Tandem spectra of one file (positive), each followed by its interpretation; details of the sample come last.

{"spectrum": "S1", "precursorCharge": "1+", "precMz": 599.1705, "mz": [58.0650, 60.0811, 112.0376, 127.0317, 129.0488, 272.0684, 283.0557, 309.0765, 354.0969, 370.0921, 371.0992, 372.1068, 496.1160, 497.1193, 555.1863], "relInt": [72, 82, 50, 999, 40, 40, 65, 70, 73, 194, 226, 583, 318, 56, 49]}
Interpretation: Small ions: 60.0811 C3H10N+, 58.0650 C3H8N+. No confident formula. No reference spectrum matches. Retention time: 2.1 min.

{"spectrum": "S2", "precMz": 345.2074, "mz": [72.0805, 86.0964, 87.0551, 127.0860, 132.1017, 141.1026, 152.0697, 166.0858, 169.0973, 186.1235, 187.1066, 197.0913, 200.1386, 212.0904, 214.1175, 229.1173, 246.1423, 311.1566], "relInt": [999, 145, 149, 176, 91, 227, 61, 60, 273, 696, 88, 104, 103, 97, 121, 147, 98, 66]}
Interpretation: Small ions: 141.1026 C7H13N2O+, 87.0551 C3H7N2O+, 86.0964 C5H12N+, 72.0805 C4H10N+. No confident formula. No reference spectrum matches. Retention time: 2.1 min.

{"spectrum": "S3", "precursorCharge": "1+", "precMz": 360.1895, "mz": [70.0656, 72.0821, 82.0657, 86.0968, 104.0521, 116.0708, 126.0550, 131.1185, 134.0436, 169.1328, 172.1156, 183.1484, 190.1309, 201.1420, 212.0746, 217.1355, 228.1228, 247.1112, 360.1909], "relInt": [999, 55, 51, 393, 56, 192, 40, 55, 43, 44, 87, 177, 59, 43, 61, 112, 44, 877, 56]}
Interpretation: Small ions: 131.1185 C6H15N2O+, 116.0708 C5H10NO2+, 86.0968 C5H12N+, 82.0657 C5H8N+, 70.0656 C4H8N+. Commonly read as 86.0968 (leucine or isoleucine immonium), 70.0656 (proline immonium), though other structures fit. No confident formula. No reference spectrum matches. Retention time: 2.5 min.

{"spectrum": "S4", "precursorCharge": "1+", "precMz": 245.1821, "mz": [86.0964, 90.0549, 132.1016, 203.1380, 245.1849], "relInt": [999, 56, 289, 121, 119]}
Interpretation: No confident formula. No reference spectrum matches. Retention time: 3.0 min.

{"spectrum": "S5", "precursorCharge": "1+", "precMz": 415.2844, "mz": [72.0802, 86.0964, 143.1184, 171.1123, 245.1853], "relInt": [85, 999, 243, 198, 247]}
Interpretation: Small ions: 143.1184 C7H15N2O+, 86.0964 C5H12N+, 72.0802 C4H10N+. Commonly read as 86.0964 (leucine or isoleucine immonium), though other structures fit. No confident formula. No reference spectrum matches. Retention time: 3.1 min.

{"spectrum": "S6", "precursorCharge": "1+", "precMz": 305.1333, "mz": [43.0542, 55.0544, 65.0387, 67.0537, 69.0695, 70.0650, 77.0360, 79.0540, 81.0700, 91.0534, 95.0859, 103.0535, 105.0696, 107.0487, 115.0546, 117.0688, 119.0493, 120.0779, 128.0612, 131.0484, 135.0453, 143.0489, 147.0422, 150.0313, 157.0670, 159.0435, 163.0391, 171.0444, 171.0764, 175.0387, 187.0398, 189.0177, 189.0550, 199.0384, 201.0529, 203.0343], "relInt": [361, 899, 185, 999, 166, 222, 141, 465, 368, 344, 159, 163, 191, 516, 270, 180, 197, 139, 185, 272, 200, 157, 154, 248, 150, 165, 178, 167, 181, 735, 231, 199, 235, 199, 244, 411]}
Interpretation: Small ions: 115.0546 C9H7+, 105.0696 C8H9+, 103.0535 C8H7+, 95.0859 C7H11+, 91.0534 C7H7+, 81.0700 C6H9+, 79.0540 C6H7+, 70.0650 C4H8N+, 69.0695 C5H9+, 67.0537 C5H7+, 65.0387 C5H5+, 55.0544 C4H7+, 43.0542 C3H7+. Commonly read as 91.0534 (benzyl or tropylium), 70.0650 (proline immonium), though other structures fit. No confident formula. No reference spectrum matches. Retention time: 3.9 min.

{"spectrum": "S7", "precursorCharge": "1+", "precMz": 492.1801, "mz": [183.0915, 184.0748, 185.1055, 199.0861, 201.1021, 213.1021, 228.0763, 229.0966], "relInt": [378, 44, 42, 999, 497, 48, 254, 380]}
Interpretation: Tentative formulas, best first: C19H30N3O12+, score 0.10. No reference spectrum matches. Retention time: 4.3 min.

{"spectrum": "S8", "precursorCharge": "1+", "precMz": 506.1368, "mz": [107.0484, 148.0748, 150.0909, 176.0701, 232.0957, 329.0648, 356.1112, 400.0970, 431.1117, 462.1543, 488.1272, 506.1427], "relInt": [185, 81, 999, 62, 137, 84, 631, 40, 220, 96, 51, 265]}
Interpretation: Tentative formulas, best first: C26H24N3O6S+, score 0.20. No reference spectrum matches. Retention time: 4.4 min.

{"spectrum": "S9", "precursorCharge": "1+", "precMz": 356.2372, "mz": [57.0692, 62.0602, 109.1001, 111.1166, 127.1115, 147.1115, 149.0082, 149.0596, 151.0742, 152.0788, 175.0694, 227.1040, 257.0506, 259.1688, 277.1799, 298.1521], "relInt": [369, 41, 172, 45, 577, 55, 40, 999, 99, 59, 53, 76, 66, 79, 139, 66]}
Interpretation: Small ions: 147.1115 C6H15N2O2+, 57.0692 C4H9+. Tentative formulas, best first: C16H39NO3PS+, score 0.13. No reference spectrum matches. Retention time: 4.6 min.

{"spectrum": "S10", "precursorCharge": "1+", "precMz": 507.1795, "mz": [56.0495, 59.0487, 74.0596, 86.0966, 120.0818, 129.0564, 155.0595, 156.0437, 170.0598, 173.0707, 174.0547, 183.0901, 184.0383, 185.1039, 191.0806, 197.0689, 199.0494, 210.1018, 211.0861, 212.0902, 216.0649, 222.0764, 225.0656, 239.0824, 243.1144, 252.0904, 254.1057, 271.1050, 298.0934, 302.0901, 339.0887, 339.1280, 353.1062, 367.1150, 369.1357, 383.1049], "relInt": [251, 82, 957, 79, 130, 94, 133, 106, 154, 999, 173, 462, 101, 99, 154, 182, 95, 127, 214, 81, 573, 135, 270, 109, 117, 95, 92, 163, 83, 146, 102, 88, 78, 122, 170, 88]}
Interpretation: Small ions: 86.0966 C5H12N+, 74.0596 C3H8NO+, 59.0487 C3H7O+, 56.0495 C3H6N+. No confident formula. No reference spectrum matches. Retention time: 5.2 min.

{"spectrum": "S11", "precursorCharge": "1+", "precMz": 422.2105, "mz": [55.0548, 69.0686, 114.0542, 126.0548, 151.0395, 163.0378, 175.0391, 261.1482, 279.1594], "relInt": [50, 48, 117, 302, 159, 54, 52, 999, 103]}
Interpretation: Small ions: 114.0542 C5H8NO2+, 55.0548 C4H7+. No confident formula. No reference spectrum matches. Retention time: 5.5 min.

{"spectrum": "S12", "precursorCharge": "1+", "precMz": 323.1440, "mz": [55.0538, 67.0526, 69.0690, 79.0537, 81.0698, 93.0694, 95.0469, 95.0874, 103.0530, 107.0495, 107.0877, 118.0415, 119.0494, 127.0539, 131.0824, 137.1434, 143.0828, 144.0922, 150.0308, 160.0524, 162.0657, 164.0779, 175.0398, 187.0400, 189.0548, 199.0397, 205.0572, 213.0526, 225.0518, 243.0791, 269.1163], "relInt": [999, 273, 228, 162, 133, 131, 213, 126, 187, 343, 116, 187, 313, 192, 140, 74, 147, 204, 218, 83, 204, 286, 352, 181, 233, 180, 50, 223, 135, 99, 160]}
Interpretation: Small ions: 127.0539 C10H7+, 107.0495 C7H7O+, 93.0694 C7H9+, 81.0698 C6H9+, 79.0537 C6H7+, 69.0690 C5H9+, 55.0538 C4H7+. No confident formula. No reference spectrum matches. Retention time: 7.3 min.

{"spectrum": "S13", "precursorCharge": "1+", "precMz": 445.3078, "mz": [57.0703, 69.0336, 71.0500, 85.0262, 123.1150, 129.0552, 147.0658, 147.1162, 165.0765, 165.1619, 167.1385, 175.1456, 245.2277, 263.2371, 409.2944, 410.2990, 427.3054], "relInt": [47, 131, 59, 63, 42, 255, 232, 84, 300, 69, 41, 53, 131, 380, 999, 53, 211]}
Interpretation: Small ions: 147.1162 C11H15+, 129.0552 C6H9O3+, 71.0500 C4H7O+. No confident formula. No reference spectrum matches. Retention time: 7.5 min.

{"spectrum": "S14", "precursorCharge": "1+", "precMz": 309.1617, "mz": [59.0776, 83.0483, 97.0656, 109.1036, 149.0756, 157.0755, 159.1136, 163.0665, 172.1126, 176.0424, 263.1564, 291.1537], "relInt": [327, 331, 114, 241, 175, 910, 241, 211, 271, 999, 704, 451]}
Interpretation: Neutral losses: CH2O2 to 263.1564. Small ions: 172.1126 C12H14N+, 97.0656 C6H9O+. No confident formula. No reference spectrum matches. Retention time: 8.4 min.

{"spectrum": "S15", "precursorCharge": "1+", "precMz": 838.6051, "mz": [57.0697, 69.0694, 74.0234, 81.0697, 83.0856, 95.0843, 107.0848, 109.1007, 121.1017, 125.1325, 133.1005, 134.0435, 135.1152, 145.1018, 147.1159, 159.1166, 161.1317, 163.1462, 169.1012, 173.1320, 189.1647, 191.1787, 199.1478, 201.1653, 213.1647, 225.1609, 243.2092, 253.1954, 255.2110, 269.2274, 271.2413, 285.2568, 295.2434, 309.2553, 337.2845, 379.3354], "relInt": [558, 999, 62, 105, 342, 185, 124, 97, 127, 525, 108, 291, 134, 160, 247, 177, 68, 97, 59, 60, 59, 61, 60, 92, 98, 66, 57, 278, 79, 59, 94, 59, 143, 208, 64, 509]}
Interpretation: Small ions: 173.1320 C13H17+, 169.1012 C13H13+, 161.1317 C12H17+, 159.1166 C12H15+, 147.1159 C11H15+, 145.1018 C11H13+, 133.1005 C10H13+, 125.1325 C9H17+, 121.1017 C9H13+, 109.1007 C8H13+, 107.0848 C8H11+, 83.0856 C6H11+, 81.0697 C6H9+, 74.0234 C2H4NO2+, 69.0694 C5H9+, 57.0697 C4H9+. No confident formula. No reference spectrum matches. Retention time: 8.7 min.

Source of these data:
Sample origin: Penicillium atrosanguineum
Acquired on: 6545 Q-TOF LC/MS
Study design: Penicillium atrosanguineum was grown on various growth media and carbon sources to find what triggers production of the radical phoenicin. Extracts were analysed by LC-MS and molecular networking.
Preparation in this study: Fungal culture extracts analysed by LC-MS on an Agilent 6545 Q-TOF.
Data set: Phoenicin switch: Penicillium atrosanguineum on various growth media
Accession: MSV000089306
